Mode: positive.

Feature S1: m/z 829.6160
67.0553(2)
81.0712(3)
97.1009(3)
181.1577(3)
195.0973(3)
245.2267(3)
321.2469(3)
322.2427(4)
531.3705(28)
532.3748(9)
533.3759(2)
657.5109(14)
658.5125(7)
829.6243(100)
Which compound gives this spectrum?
Reads as siloxane background ion. This scan alone may not settle the call. (p = 0.93). Observed at 1128 s.

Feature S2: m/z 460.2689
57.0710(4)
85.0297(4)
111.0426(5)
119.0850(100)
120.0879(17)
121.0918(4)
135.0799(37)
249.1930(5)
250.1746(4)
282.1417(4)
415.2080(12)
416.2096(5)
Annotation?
Ion formula C26H38NO6+; adduct and structure open. This scan alone may not settle the call. (p = 0.94). Observed at 1135 s.
Peaks:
119.0850: C9H11+
135.0799: C9H11O+

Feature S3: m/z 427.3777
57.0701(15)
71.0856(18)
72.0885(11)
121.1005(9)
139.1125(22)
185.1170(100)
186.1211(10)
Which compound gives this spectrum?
Likely formula C26H50O4 ([M+H]+, ion C26H51O4+). This scan alone may not settle the call. (p = 0.79). Observed at 1137 s.
Peaks:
57.0701: C4H9+
71.0856: C5H11+
121.1005: C9H13+
139.1125: C9H15O+
185.1170: C10H17O3+
Chance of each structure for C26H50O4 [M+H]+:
Dioctyl sebacate, CCCCCCCCOC(=O)CCCCCCCCC(=O)OCCCCCCCC (22%)
bis(6-methylheptyl) decanedioate, CC(C)CCCCCOC(=O)CCCCCCCCC(=O)OCCCCCC(C)C (3%)
not listed (75%)

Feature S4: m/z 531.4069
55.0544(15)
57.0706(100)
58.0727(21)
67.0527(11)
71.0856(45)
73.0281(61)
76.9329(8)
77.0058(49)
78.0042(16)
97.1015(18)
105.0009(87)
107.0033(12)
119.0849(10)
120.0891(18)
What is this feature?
Likely formula C30H58O5S ([M+H]+, ion C30H59O5S+). (p = 0.74). Observed at 1153 s.
Peaks:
55.0544: C4H7+
57.0706: C4H9+
71.0856: C5H11+
73.0281: C3H5O2+
77.0058: C2H5OS+
97.1015: C7H13+
105.0009: C3H5O2S+
119.0849: C9H11+
Chance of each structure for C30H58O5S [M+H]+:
Didodecyl 3,3'-sulphinylbispropionate, CCCCCCCCCCCCOC(=O)CC[S+]([O-])CCC(=O)OCCCCCCCCCCCC (27%)
not listed (73%)

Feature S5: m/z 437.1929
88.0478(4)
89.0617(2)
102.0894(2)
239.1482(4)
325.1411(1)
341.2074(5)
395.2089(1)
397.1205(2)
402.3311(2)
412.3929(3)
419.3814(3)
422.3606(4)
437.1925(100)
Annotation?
Ion formula probably C24H30NaO6+. This scan alone may not settle the call. Observed at 1177 s.

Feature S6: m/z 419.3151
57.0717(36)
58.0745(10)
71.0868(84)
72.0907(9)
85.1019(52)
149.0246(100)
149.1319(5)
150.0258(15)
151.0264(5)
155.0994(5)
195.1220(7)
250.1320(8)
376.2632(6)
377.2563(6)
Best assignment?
Ion formula C26H43O4+; adduct and structure open. This scan alone may not settle the call. Observed at 1184 s.

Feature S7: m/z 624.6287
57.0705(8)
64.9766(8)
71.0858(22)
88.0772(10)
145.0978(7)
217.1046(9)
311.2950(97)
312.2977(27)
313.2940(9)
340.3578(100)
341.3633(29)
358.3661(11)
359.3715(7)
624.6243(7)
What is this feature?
[M+H]+ of C40H81NO3; a weak lead is 2-[2-hydroxyethyl(octadecyl)amino]ethyl octadecanoate, CCCCCCCCCCCCCCCCCCN(CCO)CCOC(=O)CCCCCCCCCCCCCCCCC or something close to it. (p = 0.69). Observed at 1190 s.
Peaks:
57.0705: C4H9+
71.0858: C5H11+
311.2950: C20H39O2+
340.3578: C22H46NO+
624.6243: C40H82NO3+ (precursor)
Chance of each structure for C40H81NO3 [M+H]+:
2-[2-hydroxyethyl(octadecyl)amino]ethyl octadecanoate, CCCCCCCCCCCCCCCCCCN(CCO)CCOC(=O)CCCCCCCCCCCCCCCCC (69%)
not listed (31%)

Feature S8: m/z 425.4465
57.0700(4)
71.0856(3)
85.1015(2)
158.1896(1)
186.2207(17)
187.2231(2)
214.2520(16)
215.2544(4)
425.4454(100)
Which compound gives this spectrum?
[M+H]+ of C27H56N2O; probably 1-dodecyl-3-tetradecylurea, CCCCCCCCCCCCCCNC(=O)NCCCCCCCCCCCC or a near isomer. (p = 0.74). Observed at 1196 s.
Peaks:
57.0700: C4H9+
71.0856: C5H11+
85.1015: C6H13+
158.1896: C10H24N+
186.2207: C12H28N+
214.2520: C14H32N+
425.4454: C27H57N2O+ (precursor)
Chance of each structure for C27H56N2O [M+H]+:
1-dodecyl-3-tetradecylurea, CCCCCCCCCCCCCCNC(=O)NCCCCCCCCCCCC (74%)
not listed (26%)

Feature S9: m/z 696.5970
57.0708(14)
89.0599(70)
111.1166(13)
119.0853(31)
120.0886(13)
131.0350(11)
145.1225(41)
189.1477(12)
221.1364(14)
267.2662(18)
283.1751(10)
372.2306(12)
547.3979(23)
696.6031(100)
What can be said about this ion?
Small ions: 145.1225 C8H17O2+, 119.0853 C9H11+, 111.1166 C8H15+, 89.0599 C4H9O2+. Possible markers: 89.0599 (polyethylene glycol unit). Observed at 1227 s.

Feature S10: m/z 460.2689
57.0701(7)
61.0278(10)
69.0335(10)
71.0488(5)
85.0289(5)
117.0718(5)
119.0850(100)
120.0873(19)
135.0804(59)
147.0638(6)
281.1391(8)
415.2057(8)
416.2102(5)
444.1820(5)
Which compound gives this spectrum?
Small ions: 135.0804 C9H11O+, 119.0850 C9H11+, 71.0488 C4H7O+, 69.0335 C4H5O+, 57.0701 C4H9+. Candidate ion formulas, none certain: C26H38NO6+ 0.36. Observed at 1234 s.

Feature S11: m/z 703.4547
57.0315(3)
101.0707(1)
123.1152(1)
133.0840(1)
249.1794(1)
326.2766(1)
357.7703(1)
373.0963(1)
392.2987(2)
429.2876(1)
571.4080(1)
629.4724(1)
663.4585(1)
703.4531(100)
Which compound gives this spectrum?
Ion formula probably C42H64NaO7+. Another ion of the same compound would help confirm this. Observed at 1239 s.

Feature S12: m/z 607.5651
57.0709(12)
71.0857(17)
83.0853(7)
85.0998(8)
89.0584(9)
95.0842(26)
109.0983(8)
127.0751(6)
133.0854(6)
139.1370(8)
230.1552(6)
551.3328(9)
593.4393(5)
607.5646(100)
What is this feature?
Ion formula probably C39H75O4+. Observed at 1249 s.

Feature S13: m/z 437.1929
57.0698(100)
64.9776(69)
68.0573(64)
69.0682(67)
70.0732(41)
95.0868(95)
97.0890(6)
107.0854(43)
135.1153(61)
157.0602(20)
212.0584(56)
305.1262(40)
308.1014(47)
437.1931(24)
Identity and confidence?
Ion formula probably C24H30NaO6+. This scan alone may not settle the call. Observed at 1252 s.

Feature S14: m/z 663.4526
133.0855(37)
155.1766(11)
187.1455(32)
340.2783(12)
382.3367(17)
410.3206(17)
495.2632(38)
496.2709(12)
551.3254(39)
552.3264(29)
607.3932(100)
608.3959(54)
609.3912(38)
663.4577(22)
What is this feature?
Ion formula C42H64O4P+; adduct and structure open. This scan alone may not settle the call. Observed at 1255 s.

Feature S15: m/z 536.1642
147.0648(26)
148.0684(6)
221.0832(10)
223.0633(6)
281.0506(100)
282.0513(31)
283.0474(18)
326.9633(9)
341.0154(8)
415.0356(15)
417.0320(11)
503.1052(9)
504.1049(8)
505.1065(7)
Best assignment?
Reads as siloxane background ion. (p = 0.95). Observed at 1261 s.

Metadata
Organism or sample type: Tolypocladium inflatum
Mass spectrometer: 6545 Q-TOF LC/MS
Preparation in this study: Fungal extracts were prefractionated and further separated by HPLC; fractions analysed on an Agilent 6545 Q-TOF LC/MS.
Study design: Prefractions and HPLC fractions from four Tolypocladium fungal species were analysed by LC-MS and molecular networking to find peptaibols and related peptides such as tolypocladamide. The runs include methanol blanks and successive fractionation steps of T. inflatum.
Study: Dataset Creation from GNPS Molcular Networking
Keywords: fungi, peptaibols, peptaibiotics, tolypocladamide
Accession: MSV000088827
